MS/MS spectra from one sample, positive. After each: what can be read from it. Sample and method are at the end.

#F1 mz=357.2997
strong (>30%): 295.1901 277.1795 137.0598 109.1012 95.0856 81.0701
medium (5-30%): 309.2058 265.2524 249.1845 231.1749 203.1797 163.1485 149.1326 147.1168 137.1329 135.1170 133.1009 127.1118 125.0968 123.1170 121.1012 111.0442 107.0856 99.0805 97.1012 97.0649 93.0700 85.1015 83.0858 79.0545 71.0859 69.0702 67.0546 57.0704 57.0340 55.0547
The ion is C21H41O4+. It comes off at 282 s.
Annotated peaks: 265.2524 C18H33O+; 163.1485 C12H19+; 149.1326 C11H17+; 147.1168 C11H15+; 137.1329 C10H17+; 137.0598 C8H9O2+; 135.1170 C10H15+; 133.1009 C10H13+; 127.1118 C8H15O+; 125.0968 C8H13O+; 123.1170 C9H15+; 111.0442 C6H7O2+; 109.1012 C8H13+; 107.0856 C8H11+; 99.0805 C6H11O+; 97.1012 C7H13+; 97.0649 C6H9O+; 95.0856 C7H11+; 93.0700 C7H9+; 85.1015 C6H13+; 83.0858 C6H11+; 81.0701 C6H9+; 79.0545 C6H7+; 71.0859 C5H11+; 69.0702 C5H9+; 67.0546 C5H7+; 57.0704 C4H9+; 57.0340 C3H5O+; 55.0547 C4H7+

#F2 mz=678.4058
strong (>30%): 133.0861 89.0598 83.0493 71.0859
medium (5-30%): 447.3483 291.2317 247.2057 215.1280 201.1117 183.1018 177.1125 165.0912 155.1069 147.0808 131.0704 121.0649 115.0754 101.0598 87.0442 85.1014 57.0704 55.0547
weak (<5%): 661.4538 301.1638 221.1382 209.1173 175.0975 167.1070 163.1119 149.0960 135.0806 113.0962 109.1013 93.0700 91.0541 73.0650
By mass alone: 89.0598 C4H9O2+, 87.0442 C4H7O2+, 85.1014 C6H13+, 71.0859 C5H11+, 57.0704 C4H9+, 55.0547 C4H7+. Often a marker: 89.0598 (polyethylene glycol unit); isomers are possible. Tentative formulas, best first: C33H60NO13+ (100% of fragment height). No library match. It comes off at 283 s.

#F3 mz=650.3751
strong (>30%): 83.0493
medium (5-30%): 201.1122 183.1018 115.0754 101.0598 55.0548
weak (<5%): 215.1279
Likely formula C31H52O13 ([M+NH4]+, ion C31H56NO13+). It comes off at 283 s.
Possible structures for C31H52O13 [M+NH4]+ (probability): COC(=O)C(OC(=O)C(OC(=O)C(OC(=O)C(OC(=O)C(OC(=O)C(O)C(C)C)C(C)C)C(C)C)C(C)C)C(C)C)C(C)C: 0.10; other: 0.90
Annotated peaks: 201.1122 C10H17O4+; 183.1018 C10H15O3+; 115.0754 C6H11O2+; 101.0598 C5H9O2+; 83.0493 C5H7O+; 55.0548 C4H7+

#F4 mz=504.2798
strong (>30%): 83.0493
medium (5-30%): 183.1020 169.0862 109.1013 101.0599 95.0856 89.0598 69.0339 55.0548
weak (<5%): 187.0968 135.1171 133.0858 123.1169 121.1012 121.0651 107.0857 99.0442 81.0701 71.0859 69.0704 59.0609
Likely formula C24H38O10 ([M+NH4]+, ion C24H42NO10+). It comes off at 284 s.
Annotated peaks: 183.1020 C10H15O3+; 169.0862 C9H13O3+; 109.1013 C8H13+; 101.0599 C5H9O2+; 95.0856 C7H11+; 89.0598 C4H9O2+; 83.0493 C5H7O+; 81.0701 C6H9+; 71.0859 C5H11+; 69.0339 C4H5O+; 55.0548 C4H7+

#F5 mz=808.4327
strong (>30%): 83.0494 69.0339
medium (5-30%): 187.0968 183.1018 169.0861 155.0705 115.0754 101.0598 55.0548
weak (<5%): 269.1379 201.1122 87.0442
Likely formula C38H62O17 ([M+NH4]+, ion C38H66NO17+). It comes off at 288 s.
Annotated peaks: 201.1122 C10H17O4+; 187.0968 C9H15O4+; 183.1018 C10H15O3+; 169.0861 C9H13O3+; 155.0705 C8H11O3+; 115.0754 C6H11O2+; 101.0598 C5H9O2+; 87.0442 C4H7O2+; 83.0494 C5H7O+; 69.0339 C4H5O+; 55.0548 C4H7+

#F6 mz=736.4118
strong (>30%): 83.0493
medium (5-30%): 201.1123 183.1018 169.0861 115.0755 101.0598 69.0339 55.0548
Best ion formula, uncertain: C35H62NO15+. It comes off at 289 s.
Annotated peaks: 201.1123 C10H17O4+; 183.1018 C10H15O3+; 169.0861 C9H13O3+; 115.0755 C6H11O2+; 101.0598 C5H9O2+; 83.0493 C5H7O+; 69.0339 C4H5O+; 55.0548 C4H7+

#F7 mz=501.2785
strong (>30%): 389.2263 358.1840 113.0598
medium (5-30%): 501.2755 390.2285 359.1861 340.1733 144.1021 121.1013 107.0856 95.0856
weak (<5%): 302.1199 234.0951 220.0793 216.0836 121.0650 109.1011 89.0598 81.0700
By mass alone: 107.0856 C8H11+, 95.0856 C7H11+. Tentative formulas, best first: C28H41N2O4S+ (95% of fragment height). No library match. It comes off at 291 s.

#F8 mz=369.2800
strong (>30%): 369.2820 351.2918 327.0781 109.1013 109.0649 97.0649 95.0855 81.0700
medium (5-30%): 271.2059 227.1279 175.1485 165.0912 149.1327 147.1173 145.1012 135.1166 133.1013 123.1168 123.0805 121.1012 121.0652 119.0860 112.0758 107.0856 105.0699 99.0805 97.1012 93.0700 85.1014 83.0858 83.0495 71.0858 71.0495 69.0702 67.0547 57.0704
Best ion formula, uncertain: C25H37O2+. This scan alone may not settle the call. It comes off at 292 s.
Annotated peaks: 369.2820 C25H37O2+ (precursor); 271.2059 C19H27O+; 175.1485 C13H19+; 165.0912 C10H13O2+; 149.1327 C11H17+; 147.1173 C11H15+; 145.1012 C11H13+; 135.1166 C10H15+; 133.1013 C10H13+; 123.1168 C9H15+; 123.0805 C8H11O+; 121.0652 C8H9O+; 119.0860 C9H11+; 109.1013 C8H13+; 109.0649 C7H9O+; 107.0856 C8H11+; 105.0699 C8H9+; 99.0805 C6H11O+; 97.1012 C7H13+; 97.0649 C6H9O+; 95.0855 C7H11+; 93.0700 C7H9+; 85.1014 C6H13+; 83.0858 C6H11+; 83.0495 C5H7O+; 81.0700 C6H9+; 71.0858 C5H11+; 71.0495 C4H7O+; 69.0702 C5H9+; 67.0547 C5H7+; 57.0704 C4H9+

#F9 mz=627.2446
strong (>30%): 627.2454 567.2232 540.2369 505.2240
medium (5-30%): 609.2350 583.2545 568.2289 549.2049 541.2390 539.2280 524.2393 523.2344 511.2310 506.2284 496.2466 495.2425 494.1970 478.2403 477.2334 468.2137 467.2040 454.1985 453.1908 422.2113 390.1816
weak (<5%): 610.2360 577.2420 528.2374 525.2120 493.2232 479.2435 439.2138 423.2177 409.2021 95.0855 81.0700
Likely formula C34H34N4O8 ([M+H]+, ion C34H35N4O8+). It comes off at 295 s.
Annotated peaks: 627.2454 C34H35N4O8+ (precursor); 609.2350 C34H33N4O7+; 583.2545 C33H35N4O6+; 568.2289 C32H32N4O6+•; 567.2232 C32H31N4O6+; 549.2049 C33H29N2O6+; 539.2280 C31H31N4O5+; 528.2374 C32H34NO6+; 525.2120 C30H29N4O5+; 506.2284 C28H32N3O6+; 496.2466 C32H34NO4+; 495.2425 C30H31N4O3+; 494.1970 C31H28NO5+; 478.2403 C32H32NO3+; 468.2137 C25H30N3O6+; 467.2040 C27H31O7+; 454.1985 C24H28N3O6+; 422.2113 C29H28NO2+; 390.1816 C23H24N3O3+; 95.0855 C7H11+; 81.0700 C6H9+

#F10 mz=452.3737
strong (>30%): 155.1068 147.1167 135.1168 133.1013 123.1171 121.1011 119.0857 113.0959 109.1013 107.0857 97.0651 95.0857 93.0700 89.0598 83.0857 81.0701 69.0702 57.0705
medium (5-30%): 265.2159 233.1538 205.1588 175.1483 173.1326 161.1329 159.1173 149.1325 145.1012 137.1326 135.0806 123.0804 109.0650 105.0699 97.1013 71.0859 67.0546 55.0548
Best ion formula, uncertain: C27H50NO4+. The call may need more than this one scan. It comes off at 296 s.
Annotated peaks: 265.2159 C17H29O2+; 233.1538 C15H21O2+; 205.1588 C14H21O+; 175.1483 C13H19+; 173.1326 C13H17+; 161.1329 C12H17+; 159.1173 C12H15+; 155.1068 C9H15O2+; 149.1325 C11H17+; 147.1167 C11H15+; 145.1012 C11H13+; 137.1326 C10H17+; 135.1168 C10H15+; 135.0806 C9H11O+; 133.1013 C10H13+; 123.1171 C9H15+; 123.0804 C8H11O+; 119.0857 C9H11+; 113.0959 C7H13O+; 109.1013 C8H13+; 109.0650 C7H9O+; 107.0857 C8H11+; 105.0699 C8H9+; 97.1013 C7H13+; 97.0651 C6H9O+; 95.0857 C7H11+; 93.0700 C7H9+; 83.0857 C6H11+; 81.0701 C6H9+; 71.0859 C5H11+; 69.0702 C5H9+; 67.0546 C5H7+; 57.0705 C4H9+; 55.0548 C4H7+

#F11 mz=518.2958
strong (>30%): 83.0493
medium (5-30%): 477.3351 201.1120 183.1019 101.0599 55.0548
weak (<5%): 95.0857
Best ion formula, uncertain: C25H44NO10+. It comes off at 296 s.
Possible structures for C25H40O10 [M+NH4]+ (probability): CCC1CC(=O)OC(CC)CC(=O)OC(CC)CC(=O)OC(CC)CC(=O)OC(CC)CC(=O)O1: 0.14; other: 0.86
Annotated peaks: 201.1120 C10H17O4+; 183.1019 C10H15O3+; 101.0599 C5H9O2+; 83.0493 C5H7O+; 55.0548 C4H7+

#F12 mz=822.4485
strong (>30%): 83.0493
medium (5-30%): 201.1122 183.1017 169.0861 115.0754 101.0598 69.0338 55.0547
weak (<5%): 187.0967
Best ion formula, uncertain: C39H68NO17+. It comes off at 296 s.
Annotated peaks: 201.1122 C10H17O4+; 183.1017 C10H15O3+; 169.0861 C9H13O3+; 115.0754 C6H11O2+; 101.0598 C5H9O2+; 83.0493 C5H7O+; 69.0338 C4H5O+; 55.0547 C4H7+

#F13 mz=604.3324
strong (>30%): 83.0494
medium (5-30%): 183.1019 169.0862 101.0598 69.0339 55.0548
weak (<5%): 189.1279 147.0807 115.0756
Best ion formula, uncertain: C29H50NO12+. It comes off at 298 s.
Annotated peaks: 183.1019 C10H15O3+; 169.0862 C9H13O3+; 101.0598 C5H9O2+; 83.0494 C5H7O+; 69.0339 C4H5O+; 55.0548 C4H7+

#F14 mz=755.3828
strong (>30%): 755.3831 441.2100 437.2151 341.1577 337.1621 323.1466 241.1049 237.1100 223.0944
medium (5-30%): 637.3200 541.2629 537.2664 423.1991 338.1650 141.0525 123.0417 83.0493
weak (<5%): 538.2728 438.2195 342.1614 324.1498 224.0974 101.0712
Likely formula C36H60O15 ([M+Na]+, ion C36H60NaO15+). Likely class: Carboxylic acids and derivatives. It comes off at 299 s.
Possible structures for C36H60O15 [M+Na]+ (probability): COC(=O)C(OC(=O)C(OC(=O)C(OC(=O)C(OC(=O)C(OC(=O)C(OC(=O)C(O)C(C)C)C(C)C)C(C)C)C(C)C)C(C)C)C(C)C)C(C)C (in silico): 0.14; other: 0.86
Annotated peaks: 755.3831 C36H60NaO15+ (precursor); 537.2664 C26H42NaO10+; 337.1621 C16H26NaO6+; 323.1466 C15H24NaO6+; 241.1049 C10H18NaO5+; 237.1100 C11H18NaO4+; 223.0944 C10H16NaO4+; 141.0525 C5H10NaO3+; 123.0417 C5H8NaO2+; 83.0493 C5H7O+

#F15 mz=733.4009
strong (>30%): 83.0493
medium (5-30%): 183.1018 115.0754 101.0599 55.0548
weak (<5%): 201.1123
Best ion formula, uncertain: C36H61O15+. Another ion of the same compound would help confirm this. It comes off at 299 s.
Annotated peaks: 183.1018 C10H15O3+; 115.0754 C6H11O2+; 101.0599 C5H9O2+; 83.0493 C5H7O+; 55.0548 C4H7+

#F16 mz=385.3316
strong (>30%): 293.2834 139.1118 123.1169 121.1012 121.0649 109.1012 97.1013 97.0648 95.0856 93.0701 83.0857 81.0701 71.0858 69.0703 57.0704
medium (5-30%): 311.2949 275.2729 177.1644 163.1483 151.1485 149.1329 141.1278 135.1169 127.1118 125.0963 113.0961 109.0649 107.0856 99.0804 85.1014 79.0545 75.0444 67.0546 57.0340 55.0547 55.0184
By mass alone: 163.1483 C12H19+, 151.1485 C11H19+, 149.1329 C11H17+, 135.1169 C10H15+, 123.1169 C9H15+, 109.1012 C8H13+, 107.0856 C8H11+, 97.1013 C7H13+, 95.0856 C7H11+, 93.0701 C7H9+, 85.1014 C6H13+, 83.0857 C6H11+, 81.0701 C6H9+, 79.0545 C6H7+, 75.0444 C3H7O2+, 71.0858 C5H11+, 69.0703 C5H9+, 67.0546 C5H7+, 57.0704 C4H9+, 57.0340 C3H5O+, 55.0547 C4H7+, 55.0184 C3H3O+. Formula: undetermined. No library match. It comes off at 301 s.

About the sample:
Source given for the study: environmental samples
Acquired on: Q Exactive
Preparation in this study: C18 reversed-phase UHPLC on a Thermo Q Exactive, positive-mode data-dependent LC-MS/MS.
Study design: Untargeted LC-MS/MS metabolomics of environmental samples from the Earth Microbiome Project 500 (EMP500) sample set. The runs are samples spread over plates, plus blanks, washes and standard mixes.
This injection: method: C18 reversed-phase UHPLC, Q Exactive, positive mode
Data set: EMP 500 Metabolomics
